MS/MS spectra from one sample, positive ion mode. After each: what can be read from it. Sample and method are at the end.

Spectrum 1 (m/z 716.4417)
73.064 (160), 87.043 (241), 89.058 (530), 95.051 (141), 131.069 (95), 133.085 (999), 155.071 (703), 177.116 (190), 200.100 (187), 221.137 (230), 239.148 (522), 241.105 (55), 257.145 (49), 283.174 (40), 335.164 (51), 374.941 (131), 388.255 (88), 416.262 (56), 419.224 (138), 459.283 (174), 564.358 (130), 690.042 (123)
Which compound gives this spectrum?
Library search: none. No formula scored well. Small ions: 155.071 C8H11O3+, 87.043 C4H7O2+. Retention 43 s.

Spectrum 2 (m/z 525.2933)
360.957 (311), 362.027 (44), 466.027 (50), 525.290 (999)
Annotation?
Tentative composition C22H46NaO12+. Another ion of the same compound would help confirm this. Retention 44 s.

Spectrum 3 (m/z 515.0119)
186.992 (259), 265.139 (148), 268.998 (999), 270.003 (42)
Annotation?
Probably not a sample metabolite as such: salt cluster ion, C12H18O12Na7+. A better scan would help confirm this. Estimated probability 0.90. Retention 46 s.

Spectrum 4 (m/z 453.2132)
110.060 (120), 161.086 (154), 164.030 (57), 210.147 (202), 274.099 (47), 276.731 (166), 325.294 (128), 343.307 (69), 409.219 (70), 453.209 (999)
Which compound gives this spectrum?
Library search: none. No formula scored well. Neutral losses: CO2 to 409.219. Small ions: 110.060 C6H8NO+. Retention 46 s.

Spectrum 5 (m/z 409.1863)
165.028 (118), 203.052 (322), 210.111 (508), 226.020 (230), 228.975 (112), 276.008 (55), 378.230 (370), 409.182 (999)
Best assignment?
Tentative composition C16H34KO9+. Another ion of the same compound would help confirm this. Retention 47 s.

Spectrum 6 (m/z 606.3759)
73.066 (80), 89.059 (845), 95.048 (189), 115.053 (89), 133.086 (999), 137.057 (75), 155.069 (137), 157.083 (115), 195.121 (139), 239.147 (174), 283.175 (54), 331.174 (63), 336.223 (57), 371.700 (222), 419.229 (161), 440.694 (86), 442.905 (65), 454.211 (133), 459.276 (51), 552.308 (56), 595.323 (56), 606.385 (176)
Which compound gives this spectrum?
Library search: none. No formula scored well. Small ions: 115.053 C9H7+, 89.059 C4H9O2+, 73.066 C4H9O+. Possible markers: 89.059 (polyethylene glycol unit). Retention 52 s.

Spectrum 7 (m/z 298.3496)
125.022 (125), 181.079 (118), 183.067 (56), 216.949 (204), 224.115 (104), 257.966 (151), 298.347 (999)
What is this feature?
Tentative composition C20H44N+. Retention 161 s.

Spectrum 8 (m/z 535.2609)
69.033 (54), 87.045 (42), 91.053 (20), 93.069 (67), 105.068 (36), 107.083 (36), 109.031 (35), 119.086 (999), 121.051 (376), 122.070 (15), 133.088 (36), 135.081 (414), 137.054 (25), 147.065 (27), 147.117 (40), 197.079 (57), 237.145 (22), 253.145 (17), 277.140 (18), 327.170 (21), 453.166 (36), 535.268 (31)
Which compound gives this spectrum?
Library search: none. Tentative formulas, best first: C32H36N2NaO4+, score 0.41. Small ions: 135.081 C9H11O+, 119.086 C9H11+, 93.069 C7H9+. Retention 163 s.

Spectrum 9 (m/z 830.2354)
114.063 (43), 127.110 (67), 149.024 (44, C8H5O3+), 193.050 (122, C10H9O4+), 254.825 (35), 341.064 (13), 387.162 (31), 415.203 (22), 440.224 (33), 766.479 (33), 813.201 (999, C42H37O17+ (NH3 lost)), 814.138 (31), 814.205 (208), 816.028 (21)
Identity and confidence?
Tentatively O=C1OCCOCCOC(=O)c2ccc(cc2)C(=O)OCCOC(=O)c2ccc(cc2)C(=O)OCCOC(=O)c2ccc(cc2)C(=O)OCCOC(=O)c2ccc1cc2 (C42H36O17, [M+NH4]+). Estimated probability 0.52. Retention 166 s.
Structure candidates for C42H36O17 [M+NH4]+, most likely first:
- 0.52 O=C1OCCOCCOC(=O)c2ccc(cc2)C(=O)OCCOC(=O)c2ccc(cc2)C(=O)OCCOC(=O)c2ccc(cc2)C(=O)OCCOC(=O)c2ccc1cc2
- 0.48 none of these

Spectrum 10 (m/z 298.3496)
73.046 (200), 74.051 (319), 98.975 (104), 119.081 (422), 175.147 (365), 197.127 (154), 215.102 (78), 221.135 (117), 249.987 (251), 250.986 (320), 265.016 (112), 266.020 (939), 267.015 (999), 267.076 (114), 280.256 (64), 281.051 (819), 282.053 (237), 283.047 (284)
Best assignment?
Tentative composition C20H44N+. Some main peaks are unassigned, so the spectrum may be mixed. Retention 177 s.

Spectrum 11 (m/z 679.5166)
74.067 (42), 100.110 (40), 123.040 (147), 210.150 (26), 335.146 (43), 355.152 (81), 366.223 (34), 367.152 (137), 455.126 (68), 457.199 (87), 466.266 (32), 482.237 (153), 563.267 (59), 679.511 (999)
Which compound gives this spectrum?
Tentative composition C40H71O8+. A better scan would help confirm this. Retention 179 s.

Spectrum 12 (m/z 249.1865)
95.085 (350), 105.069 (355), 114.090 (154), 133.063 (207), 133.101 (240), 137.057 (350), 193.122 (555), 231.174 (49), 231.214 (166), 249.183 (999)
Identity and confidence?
The ion is C16H25O2+. Retention 181 s.

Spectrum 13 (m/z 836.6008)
71.084 (97), 73.067 (115), 85.101 (149, C6H13+), 89.059 (566, C4H9O2+), 133.085 (556, C6H13O3+), 273.247 (73), 304.210 (102, C15H30NO5+), 336.330 (80), 342.163 (115, C24H22O2+•), 357.148 (97), 365.249 (80, C25H33O2+), 622.330 (97), 652.536 (179, C35H74NO9+), 775.551 (68), 778.288 (36), 819.570 (238, C40H83O16+ (NH3 lost)), 836.590 (999, C40H86NO16+ precursor)
What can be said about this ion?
Tentative composition C40H86NO16+. Estimated probability 0.79. Retention 181 s.

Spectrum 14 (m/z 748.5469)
71.083 (8), 87.044 (29, C4H7O2+), 89.061 (60, C4H9O2+), 97.101 (57, C7H13+), 109.065 (43, C7H9O+), 133.084 (141), 177.112 (27, C8H17O4+), 184.074 (26, C9H12O4+•), 309.190 (27, C14H29O7+), 353.217 (14, C16H33O8+), 399.173 (27), 405.317 (27, C29H41O+), 576.288 (10), 621.394 (15), 691.284 (20), 712.503 (19), 731.414 (13), 731.510 (71, C36H75O14+ (NH3 lost)), 732.515 (34), 739.988 (7), 748.541 (999, C36H78NO14+ precursor)
What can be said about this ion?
Ion C36H78NO14+, likely [M+NH4]+ of C36H74O14; structure open. Estimated probability 0.74. Retention 184 s.
Structure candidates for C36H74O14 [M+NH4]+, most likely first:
- 0.38 CCCCCCCCCCOCCOCCOCCOCCOCCOCCOCCOCCOCCOCCOCCOCCOCCO
- 0.62 none of these

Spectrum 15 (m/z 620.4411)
89.061 (88), 115.076 (111, C6H11O2+), 133.084 (126), 140.069 (63), 165.088 (127), 180.137 (124), 201.129 (67), 211.133 (70, C12H19O3+), 233.191 (132, C16H25O+), 267.118 (48, C21H15+), 277.216 (28, C18H29O2+), 287.234 (47), 321.245 (191, C23H31N+•), 363.195 (87), 540.449 (137), 559.335 (30), 561.055 (28), 602.306 (35), 603.409 (420, C32H59O10+ (NH3 lost)), 603.944 (29), 604.420 (108), 620.438 (999, C32H62NO10+ precursor)
Annotation?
The ion is C32H62NO10+. A better scan would help confirm this. Estimated probability 0.95. Retention 186 s.

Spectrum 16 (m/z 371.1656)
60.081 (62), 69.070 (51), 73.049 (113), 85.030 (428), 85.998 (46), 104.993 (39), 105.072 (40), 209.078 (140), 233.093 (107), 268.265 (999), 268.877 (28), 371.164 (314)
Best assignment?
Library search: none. No formula scored well. Small ions: 69.070 C5H9+, 60.081 C3H10N+. Retention 188 s.

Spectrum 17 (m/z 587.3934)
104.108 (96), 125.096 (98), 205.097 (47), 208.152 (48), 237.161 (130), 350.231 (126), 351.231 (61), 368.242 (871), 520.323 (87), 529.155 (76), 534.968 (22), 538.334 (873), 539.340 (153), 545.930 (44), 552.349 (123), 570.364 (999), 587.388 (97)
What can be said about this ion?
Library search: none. No formula scored well. Neutral losses: NH3 to 570.364, H2O + NH3 to 552.349. Retention 191 s.

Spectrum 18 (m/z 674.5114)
89.059 (255, C4H9O2+), 99.119 (33), 117.090 (99, C6H13O2+), 133.087 (122), 221.140 (53, C10H21O5+), 267.181 (21, C12H27O6+), 287.253 (77), 351.242 (79, C20H33NO4+•), 411.189 (16), 437.343 (35), 532.037 (29), 590.314 (50), 590.727 (17), 592.326 (85), 613.448 (19, C31H65O11+ (C2H7NO lost)), 618.392 (35), 657.480 (114, C33H69O12+ (NH3 lost)), 658.480 (52), 664.387 (61), 666.896 (27), 674.505 (999, C33H72NO12+ precursor)
Best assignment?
Tentative composition C33H72NO12+. Estimated probability 0.53. Retention 194 s.

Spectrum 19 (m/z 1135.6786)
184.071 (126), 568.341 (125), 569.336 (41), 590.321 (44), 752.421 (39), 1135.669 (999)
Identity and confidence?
The ion is C60H101N2O14P2+. Another ion of the same compound would help confirm this. Retention 196 s.

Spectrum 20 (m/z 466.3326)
81.068 (49), 86.095 (116, C5H12N+), 104.106 (999, C5H14NO+), 105.107 (27), 119.085 (37), 124.038 (133), 155.008 (57), 166.061 (77), 184.072 (17), 209.119 (52), 215.124 (21), 385.168 (53), 466.330 (83, C23H49NO6P+ precursor)
What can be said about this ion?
Tentatively the lipid LPC O-15:1 (C23H48NO6P, [M+H]+). Estimated probability 0.64. Retention 199 s.

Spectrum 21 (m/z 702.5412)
71.088 (40), 87.043 (79, C4H7O2+), 89.059 (131, C4H9O2+), 111.117 (21, C8H15+), 133.087 (60, C6H13O3+), 162.121 (31), 221.137 (94, C10H21O5+), 239.147 (12), 247.134 (34, C18H17N+•), 265.163 (36, C12H25O6+), 266.171 (17), 413.213 (21), 497.346 (41), 516.309 (25), 592.333 (24), 599.191 (20), 605.411 (20), 643.351 (28), 664.631 (36), 685.510 (77, C35H73O12+ (NH3 lost)), 686.516 (36), 702.535 (999, C35H76NO12+ precursor)
What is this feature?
Tentative composition C35H76NO12+. Estimated probability 0.74. Retention 200 s.

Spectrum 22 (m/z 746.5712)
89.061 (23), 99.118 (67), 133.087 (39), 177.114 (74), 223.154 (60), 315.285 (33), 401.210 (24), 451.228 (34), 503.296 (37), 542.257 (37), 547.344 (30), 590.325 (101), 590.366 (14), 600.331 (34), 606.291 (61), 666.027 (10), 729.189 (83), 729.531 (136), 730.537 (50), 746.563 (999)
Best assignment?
The ion is C37H80NO13+. A better scan would help confirm this. Retention 200 s.

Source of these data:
Instrument: 6560 Q-TOF LC/MS
Study design: Untargeted LC-HRMS lipidomics platform applied to zebrafish liver tissue.
Run type: pooled QC
Title: Lipidomics of zebrafish liver tissues
Accession: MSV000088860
